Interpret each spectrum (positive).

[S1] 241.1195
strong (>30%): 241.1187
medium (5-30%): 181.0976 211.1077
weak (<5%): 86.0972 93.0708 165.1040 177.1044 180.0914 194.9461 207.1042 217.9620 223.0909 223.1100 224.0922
Best ion formula, uncertain: C11H17N2O4+. Eluted at 1.8 min.
Peaks:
241.1187 precursor
211.1077 C10H15N2O3+ (CH2O lost)
181.0976 C9H13N2O2+ (C2H4O2 lost)
93.0708 C7H9+ (C4H8N2O4 lost)
86.0972 C5H12N+ (C6H5NO4 lost)

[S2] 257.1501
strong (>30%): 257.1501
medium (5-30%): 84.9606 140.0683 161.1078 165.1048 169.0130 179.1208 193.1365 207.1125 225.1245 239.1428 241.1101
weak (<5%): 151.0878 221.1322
Best ion formula, uncertain: C12H21N2O4+. Another ion of the same compound would help confirm this. Eluted at 1.9 min.

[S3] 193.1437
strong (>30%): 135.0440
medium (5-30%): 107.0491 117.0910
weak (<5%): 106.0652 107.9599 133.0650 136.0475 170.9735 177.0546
Likely formula C9H20O4 ([M+H]+, ion C9H21O4+). Much of the strong signal is not assigned to this ion. Eluted at 1.8 min.

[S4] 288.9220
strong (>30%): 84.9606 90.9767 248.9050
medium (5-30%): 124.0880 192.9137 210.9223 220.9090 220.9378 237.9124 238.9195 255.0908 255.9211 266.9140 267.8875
Likely inorganic or metal-containing ion. Eluted at 1.7 min.

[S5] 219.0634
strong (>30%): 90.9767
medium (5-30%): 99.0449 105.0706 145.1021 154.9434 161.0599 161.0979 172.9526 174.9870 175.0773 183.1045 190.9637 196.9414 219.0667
The ion is C10H12NaO4+. Another ion of the same compound would help confirm this. Much of the strong signal is not assigned to this ion. Eluted at 1.8 min.

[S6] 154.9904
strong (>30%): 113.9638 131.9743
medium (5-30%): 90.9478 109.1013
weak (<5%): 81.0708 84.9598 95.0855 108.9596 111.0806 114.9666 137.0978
Probably not a sample metabolite as such: iron adduct ion, FeC4H7N2O+. Eluted at 1.9 min.

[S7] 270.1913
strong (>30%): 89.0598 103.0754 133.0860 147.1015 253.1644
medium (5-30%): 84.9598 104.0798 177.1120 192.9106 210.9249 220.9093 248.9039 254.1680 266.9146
[M+NH4]+ of C11H24O6, probably 2,5,8,11,14-Pentaoxahexadecan-16-ol, COCCOCCOCCOCCOCCO. Eluted at 1.7 min.
Peaks:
253.1644 C11H25O6+ (NH3 lost)
177.1120 C8H17O4+ (C3H11NO2 lost)
147.1015 C7H15O3+ (*CCOCCOCCOC)
133.0860 C6H13O3+ (C5H15NO3 lost)
103.0754 C5H11O2+ (*CCOCCOC)
89.0598 C4H9O2+ (C7H19NO4 lost)
Possible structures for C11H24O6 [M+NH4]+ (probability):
2,5,8,11,14-Pentaoxahexadecan-16-ol, COCCOCCOCCOCCOCCO: 0.78
none of these: 0.22

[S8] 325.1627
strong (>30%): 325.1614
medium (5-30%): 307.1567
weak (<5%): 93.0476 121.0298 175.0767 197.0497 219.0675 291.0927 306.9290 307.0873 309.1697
Best ion formula, uncertain: C15H26NaO6+. A better scan would help confirm this. Eluted at 1.7 min.

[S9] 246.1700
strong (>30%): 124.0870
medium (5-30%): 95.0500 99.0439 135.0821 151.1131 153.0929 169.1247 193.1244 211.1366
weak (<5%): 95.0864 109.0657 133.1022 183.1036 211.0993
The ion is C12H24NO4+. A better scan would help confirm this. Eluted at 1.8 min.

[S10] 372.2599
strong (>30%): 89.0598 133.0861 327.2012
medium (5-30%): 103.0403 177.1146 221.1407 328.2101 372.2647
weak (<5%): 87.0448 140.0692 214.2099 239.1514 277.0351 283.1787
Best ion formula, uncertain: C16H38NO8+. Eluted at 1.8 min.
Peaks:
327.2012 C14H31O8+ (C2H7N lost)
133.0861 C6H13O3+
103.0403 C4H7O3+
89.0598 C4H9O2+
87.0448 C4H7O2+

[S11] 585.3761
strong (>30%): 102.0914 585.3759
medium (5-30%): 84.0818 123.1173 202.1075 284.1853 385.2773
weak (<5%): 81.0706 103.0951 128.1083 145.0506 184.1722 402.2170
Best ion formula, uncertain: C30H53N2O9+. Eluted at 1.9 min.
Peaks:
585.3759 precursor
284.1853 C15H26NO4+
202.1075 C9H16NO4+
145.0506 C6H9O4+
123.1173 C9H15+
102.0914 C5H12NO+
84.0818 C5H10N+
Possible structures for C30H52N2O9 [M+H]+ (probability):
CC1(C)CC(OC(=O)CCC(=O)OC2CC(C)(C)N(CCOC(=O)CCC(=O)O)C(C)(C)C2)CC(C)(C)N1CCO (in silico): 0.10
none of these: 0.90

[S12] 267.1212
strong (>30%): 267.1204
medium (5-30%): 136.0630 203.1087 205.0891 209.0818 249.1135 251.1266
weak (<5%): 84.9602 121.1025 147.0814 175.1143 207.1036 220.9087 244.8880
Best ion formula, uncertain: C12H20NaO5+. Another ion of the same compound would help confirm this. Eluted at 1.8 min.

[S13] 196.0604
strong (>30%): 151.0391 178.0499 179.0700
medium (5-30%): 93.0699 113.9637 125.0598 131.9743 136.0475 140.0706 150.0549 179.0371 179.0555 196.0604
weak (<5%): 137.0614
Likely formula C9H9NO4 ([M+H]+, ion C9H10NO4+). Eluted at 1.8 min.
Peaks:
196.0604 precursor
178.0499 C9H8NO3+ (H2O lost)
151.0391 C8H7O3+ (CH3NO lost)
150.0549 C8H8NO2+ (CH2O2 lost)
140.0706 C7H10NO2+ (C2O2 lost)
125.0598 C7H9O2+ (C2HNO2 lost)
93.0699 C7H9+ (C2HNO4 lost)

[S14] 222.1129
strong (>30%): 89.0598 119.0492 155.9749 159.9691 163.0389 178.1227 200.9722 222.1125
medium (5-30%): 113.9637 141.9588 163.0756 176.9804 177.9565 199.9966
The ion is C12H16NO3+. Eluted at 1.8 min.

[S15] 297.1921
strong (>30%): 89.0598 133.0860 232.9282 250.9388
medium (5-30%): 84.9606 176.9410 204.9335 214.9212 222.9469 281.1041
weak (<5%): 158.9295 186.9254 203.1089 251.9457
Likely formula C13H28O7 ([M+H]+, ion C13H29O7+). Much of the strong signal is not assigned to this ion. Eluted at 1.9 min.

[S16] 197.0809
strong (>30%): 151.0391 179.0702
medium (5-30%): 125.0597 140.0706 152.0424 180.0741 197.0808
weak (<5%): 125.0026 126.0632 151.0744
[M+H]+ of C10H12O4; best candidate, uncertain: beta-Hydroxypropiovanillone, COc1cc(C(=O)CCO)ccc1O. Eluted at 1.8 min.
Peaks:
197.0808 precursor
179.0702 C10H11O3+ (H2O lost)
151.0391 C8H7O3+ (C2H6O lost)
125.0597 C7H9O2+ (C3H4O2 lost)
Possible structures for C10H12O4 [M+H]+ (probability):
beta-Hydroxypropiovanillone, COc1cc(C(=O)CCO)ccc1O: 0.57
3-hydroxy-1-(3-hydroxy-4-methoxyphenyl)propan-1-one, COc1ccc(C(=O)CCO)cc1O: 0.03
none of these: 0.40

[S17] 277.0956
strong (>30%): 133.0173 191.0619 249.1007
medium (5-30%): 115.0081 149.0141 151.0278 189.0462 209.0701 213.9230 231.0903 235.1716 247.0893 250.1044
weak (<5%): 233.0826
Probably not a sample metabolite as such: calcium adduct ion, CaC11H20NO3Na+. Eluted at 1.8 min.

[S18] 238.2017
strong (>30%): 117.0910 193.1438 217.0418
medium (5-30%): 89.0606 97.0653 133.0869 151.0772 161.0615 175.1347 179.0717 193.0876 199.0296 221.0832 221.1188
Best ion formula, uncertain: C11H28NO4+. Eluted at 1.8 min.
Peaks:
193.1438 C9H21O4+ (C2H7N lost)
117.0910 C6H13O2+ (C5H15NO2 lost)
97.0653 C6H9O+ (C5H19NO3 lost)
89.0606 C4H9O2+ (C7H19NO2 lost)
Possible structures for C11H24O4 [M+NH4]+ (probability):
1-[2-[2-(2-ethoxyethoxy)ethoxy]ethoxy]propane, CCCOCCOCCOCCOCC: 0.23
none of these: 0.77

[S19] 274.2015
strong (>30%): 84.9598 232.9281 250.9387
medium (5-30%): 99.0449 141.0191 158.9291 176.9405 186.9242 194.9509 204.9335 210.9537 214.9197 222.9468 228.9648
Likely inorganic or metal-containing ion. Eluted at 1.7 min.

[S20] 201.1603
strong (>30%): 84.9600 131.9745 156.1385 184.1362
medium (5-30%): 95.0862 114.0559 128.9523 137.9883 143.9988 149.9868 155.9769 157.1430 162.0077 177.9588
The ion is C10H21N2O2+. Much of the strong signal is not assigned to this ion. Eluted at 1.9 min.

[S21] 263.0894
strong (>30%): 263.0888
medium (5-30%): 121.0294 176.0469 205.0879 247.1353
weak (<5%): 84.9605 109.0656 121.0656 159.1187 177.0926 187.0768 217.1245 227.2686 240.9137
Best ion formula, uncertain: C12H16NaO5+. A better scan would help confirm this. Eluted at 1.8 min.

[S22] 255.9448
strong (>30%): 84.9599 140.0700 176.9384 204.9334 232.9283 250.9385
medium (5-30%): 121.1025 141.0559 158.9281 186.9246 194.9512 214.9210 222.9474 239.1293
Likely inorganic or metal-containing ion. Eluted at 1.9 min.

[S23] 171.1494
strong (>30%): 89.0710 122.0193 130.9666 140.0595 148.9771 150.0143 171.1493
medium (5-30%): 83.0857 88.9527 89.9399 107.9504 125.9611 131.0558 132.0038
Best ion formula, uncertain: C9H19N2O+. May be an in-source fragment. Much of the strong signal is not assigned to this ion. Eluted at 1.9 min.

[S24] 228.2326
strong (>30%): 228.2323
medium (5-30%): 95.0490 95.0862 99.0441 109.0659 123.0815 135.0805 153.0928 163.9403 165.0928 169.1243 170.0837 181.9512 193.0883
Best ion formula, uncertain: C14H30NO+. A better scan would help confirm this. Eluted at 1.8 min.

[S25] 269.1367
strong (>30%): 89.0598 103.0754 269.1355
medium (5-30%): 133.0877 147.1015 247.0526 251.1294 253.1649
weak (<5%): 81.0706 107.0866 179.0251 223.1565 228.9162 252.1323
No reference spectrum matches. Tentative formulas, best first: C14H21O5+ (54% of fragment height). Assuming C14H21O5+: assigned ions: 251.1294 C14H19O4+, 147.1015 C7H15O3+, 107.0866 C8H11+, 103.0754 C5H11O2+, 89.0598 C4H9O2+, 81.0706 C6H9+. Eluted at 1.7 min.

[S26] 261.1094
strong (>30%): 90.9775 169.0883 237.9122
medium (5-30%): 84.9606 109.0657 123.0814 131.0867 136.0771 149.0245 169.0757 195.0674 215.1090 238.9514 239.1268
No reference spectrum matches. No formula scored well. Fragments with one fitting formula: 131.0867 C10H11+, 123.0814 C8H11O+, 109.0657 C7H9O+. Eluted at 1.9 min.

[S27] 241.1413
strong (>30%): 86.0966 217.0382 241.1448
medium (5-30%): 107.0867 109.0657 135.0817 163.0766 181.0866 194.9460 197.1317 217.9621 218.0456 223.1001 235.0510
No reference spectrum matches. No formula scored well. Fragments with one fitting formula: 86.0966 C5H12N+. Possible markers: 86.0966 (leucine or isoleucine immonium). Eluted at 1.7 min.

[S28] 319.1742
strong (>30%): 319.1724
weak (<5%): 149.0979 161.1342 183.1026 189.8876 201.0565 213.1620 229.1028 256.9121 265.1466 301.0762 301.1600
The ion is C13H28NaO7+. Another ion of the same compound would help confirm this. Eluted at 1.9 min.

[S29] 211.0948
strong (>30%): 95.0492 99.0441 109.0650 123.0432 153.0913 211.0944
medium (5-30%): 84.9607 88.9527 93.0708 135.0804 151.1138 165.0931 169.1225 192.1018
Likely formula C9H16O4 ([M+Na]+, ion C9H16NaO4+). A better scan would help confirm this. Eluted at 1.9 min.
Peaks:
211.0944 precursor
153.0913 C9H13O2+ (H3NaO2 lost)
135.0804 C9H11O+ (H5NaO3 lost)
123.0432 C7H7O2+ (C2H9NaO2 lost)
109.0650 C7H9O+ (C2H7NaO3 lost)
99.0441 C5H7O2+ (C4H9NaO2 lost)
95.0492 C6H7O+ (C3H9NaO3 lost)
93.0708 C7H9+ (C2H7NaO4 lost)

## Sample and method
Sample origin: Zea mays with Bacillus subtilis
Mass spectrometer: Q-Exactive
Study design: Corn tissue was incubated with Bacillus subtilis and compared with untreated control corn. Plant tissues were dissected and extracted with methanol for untargeted LC-MS/MS profiling, with samples arranged in multi-well plates.
Preparation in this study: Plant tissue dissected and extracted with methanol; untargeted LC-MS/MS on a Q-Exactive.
Treatment: Bacillus subtilis inoculation
Extract: methanol
Material: corn plant tissue
Title: Corn-Bacillus Interaction V
